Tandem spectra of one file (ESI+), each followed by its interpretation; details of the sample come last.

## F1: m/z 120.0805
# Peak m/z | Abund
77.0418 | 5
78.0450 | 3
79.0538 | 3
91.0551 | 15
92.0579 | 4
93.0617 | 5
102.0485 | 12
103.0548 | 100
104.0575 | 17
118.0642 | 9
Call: The ion is C8H10N+. A better scan would help confirm this. (p = 0.98). RT = 0.5 min.
Fragment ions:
- 103.0548: C8H7+

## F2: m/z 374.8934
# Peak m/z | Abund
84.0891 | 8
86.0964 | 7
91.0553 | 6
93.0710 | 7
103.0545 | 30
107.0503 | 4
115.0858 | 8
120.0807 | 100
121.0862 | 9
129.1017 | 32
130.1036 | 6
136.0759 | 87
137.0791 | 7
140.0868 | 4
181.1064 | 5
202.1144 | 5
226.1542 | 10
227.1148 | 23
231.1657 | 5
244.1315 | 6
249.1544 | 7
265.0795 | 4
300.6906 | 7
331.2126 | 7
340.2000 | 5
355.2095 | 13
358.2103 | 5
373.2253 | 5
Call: Low-mass fragments fit 136.0759 C8H10NO+, 120.0807 C8H10N+, 115.0858 C5H11N2O+, 103.0545 C8H7+, 86.0964 C5H12N+. Formula: undetermined. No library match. RT = 3.4 min

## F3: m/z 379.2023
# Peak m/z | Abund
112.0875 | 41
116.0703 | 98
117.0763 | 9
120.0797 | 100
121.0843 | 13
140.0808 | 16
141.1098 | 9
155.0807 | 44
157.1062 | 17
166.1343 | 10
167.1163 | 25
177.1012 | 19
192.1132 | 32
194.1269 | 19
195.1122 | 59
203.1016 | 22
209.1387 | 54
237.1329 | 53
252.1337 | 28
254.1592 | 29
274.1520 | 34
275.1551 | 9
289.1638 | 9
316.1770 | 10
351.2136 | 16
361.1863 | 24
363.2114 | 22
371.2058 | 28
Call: Low-mass fragments fit 140.0808 C6H10N3O+, 120.0797 C8H10N+, 116.0703 C5H10NO2+. Formula: undetermined. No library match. RT = 2.7 min

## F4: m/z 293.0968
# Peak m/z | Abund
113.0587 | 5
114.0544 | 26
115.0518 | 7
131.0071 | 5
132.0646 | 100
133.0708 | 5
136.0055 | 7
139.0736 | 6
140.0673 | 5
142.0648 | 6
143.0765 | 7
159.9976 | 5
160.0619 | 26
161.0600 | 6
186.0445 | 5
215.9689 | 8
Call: [M+H]+ of C10H16N2O8; best candidate, uncertain: EDTA, O=C(O)CN(CCN(CC(=O)O)CC(=O)O)CC(=O)O. Likely class: Carboxylic acids and derivatives. (p = 0.55). RT = 0.9 min.
Ranked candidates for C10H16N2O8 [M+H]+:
- EDTA, O=C(O)CN(CCN(CC(=O)O)CC(=O)O)CC(=O)O: 0.55
- CC(=O)ON(CCN(CC(=O)O)CC(=O)O)CC(=O)O: 0.05
- O=CC(O)N(CCN(CC(=O)O)CC(=O)O)CC(=O)O: 0.05
- none of these: 0.35
Fragment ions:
- 113.0587: C6H9O2+
- 114.0544: C5H8NO2+
- 132.0646: C5H10NO3+
- 160.0619: C9H8N2O+•

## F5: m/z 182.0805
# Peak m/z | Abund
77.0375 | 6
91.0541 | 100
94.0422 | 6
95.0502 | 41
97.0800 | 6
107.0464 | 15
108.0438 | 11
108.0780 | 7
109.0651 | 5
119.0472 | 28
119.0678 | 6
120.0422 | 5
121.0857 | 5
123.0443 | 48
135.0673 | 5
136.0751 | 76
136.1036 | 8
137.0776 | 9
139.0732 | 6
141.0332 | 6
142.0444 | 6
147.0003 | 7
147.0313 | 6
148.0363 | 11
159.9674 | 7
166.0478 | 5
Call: Likely Tyrosine, NC(Cc1ccc(O)cc1)C(=O)O (C9H11NO3, [M+H]+). Likely class: Carboxylic acids and derivatives. A better scan would help confirm this. (p = 0.83). RT = 0.4 min.
Ranked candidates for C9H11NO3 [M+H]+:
- Tyrosine, NC(Cc1ccc(O)cc1)C(=O)O: 0.83
- none of these: 0.17
Fragment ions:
- 77.0375: C6H5+ phenyl
- 91.0541: C7H7+ benzyl/tropylium
- 108.0438: C6H6NO+
- 109.0651: C7H9O+ from *Cc1ccc(O)cc1
- 123.0443: C7H7O2+
- 136.0751: C8H10NO+ tyrosine immonium

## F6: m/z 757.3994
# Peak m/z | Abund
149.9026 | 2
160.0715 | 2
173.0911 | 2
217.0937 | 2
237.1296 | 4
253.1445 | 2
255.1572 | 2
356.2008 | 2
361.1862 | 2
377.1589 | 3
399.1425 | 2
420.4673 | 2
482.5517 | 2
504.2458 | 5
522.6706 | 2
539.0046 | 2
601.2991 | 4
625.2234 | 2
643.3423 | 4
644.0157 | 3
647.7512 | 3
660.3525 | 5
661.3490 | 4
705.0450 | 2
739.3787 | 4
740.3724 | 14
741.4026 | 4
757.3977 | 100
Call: C35H53N10O9+; most likely C35H52N10O9 as [M+H]+. No structure assigned. A better scan would help confirm this. (p = 0.71). RT = 2.8 min.
Ranked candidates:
- [des-Phe(8), des-Arg(9)]-bradykinin, N=C(N)NCCCC(N)C(=O)N1CCCC1C(=O)N1CCCC1C(=O)NCC(=O)NC(Cc1ccccc1)C(=O)NC(CO)C(=O)N1CCCC1C(=O)O as [M+H]+: 0.25
- CC(C)CC1NC(=O)C(Cc2c[nH]c3ccccc23)NC(=O)C(C)NC(=O)C(CC(N)=O)NC(=O)C2CCCN2C(=O)C(C(C)O)NC(=O)CNC1=O as [M+NH4]+: 0.03
- none of these: 0.72
Fragment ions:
- 160.0715: C5H10N3O3+
- 173.0911: C7H13N2O3+
- 253.1445: C15H17N4+
- 660.3525: C31H48N8O8+•
- 661.3490: C32H49N6O9+
- 740.3724: C35H50N9O9+
- 757.3977: precursor

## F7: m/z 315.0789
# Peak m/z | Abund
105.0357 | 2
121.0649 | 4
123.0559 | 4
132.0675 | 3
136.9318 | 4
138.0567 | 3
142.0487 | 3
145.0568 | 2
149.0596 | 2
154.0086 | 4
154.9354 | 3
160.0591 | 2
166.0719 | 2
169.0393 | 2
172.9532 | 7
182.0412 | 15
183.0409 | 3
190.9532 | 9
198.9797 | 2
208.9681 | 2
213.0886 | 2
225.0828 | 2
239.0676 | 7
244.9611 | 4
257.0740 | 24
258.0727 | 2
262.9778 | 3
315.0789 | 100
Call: [M+Na]+ of C10H16N2O8; best candidate, uncertain: EDTA, O=C(O)CN(CCN(CC(=O)O)CC(=O)O)CC(=O)O. Likely class: Carboxylic acids and derivatives. (p = 0.58). RT = 0.3 min.
Ranked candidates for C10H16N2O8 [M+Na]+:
- EDTA, O=C(O)CN(CCN(CC(=O)O)CC(=O)O)CC(=O)O: 0.58
- none of these: 0.42
Fragment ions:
- 121.0649: C8H9O+
- 123.0559: C6H7N2O+
- 132.0675: C8H8N2+•
- 142.0487: C6H8NO3+
- 149.0596: C9H9O2+
- 160.0591: C6H10NO4+
- 182.0412: C6H9NNaO4+
- 225.0828: C8H14N2NaO4+
- 257.0740: C8H14N2NaO6+
- 315.0789: precursor

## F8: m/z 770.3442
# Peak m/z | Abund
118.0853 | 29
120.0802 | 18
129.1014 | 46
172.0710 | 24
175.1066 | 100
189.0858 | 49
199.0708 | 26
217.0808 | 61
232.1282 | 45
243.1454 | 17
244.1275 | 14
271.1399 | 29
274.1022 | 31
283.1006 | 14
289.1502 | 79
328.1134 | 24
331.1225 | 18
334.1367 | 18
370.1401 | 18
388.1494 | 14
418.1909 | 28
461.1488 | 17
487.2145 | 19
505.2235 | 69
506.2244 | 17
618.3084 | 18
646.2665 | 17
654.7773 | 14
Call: Low-mass fragments fit 120.0802 C8H10N+, 118.0853 C5H12NO2+. Formula: undetermined. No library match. RT = 3.2 min

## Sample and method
Organism or sample type: Mus musculus
Acquired on: impact
This injection: health: colorectal cancer; method: C18 RP-UHPLC, Bruker Maxis Impact, positive ESI; material: caecum tissue; extract: methanol-water (1:1)
Title: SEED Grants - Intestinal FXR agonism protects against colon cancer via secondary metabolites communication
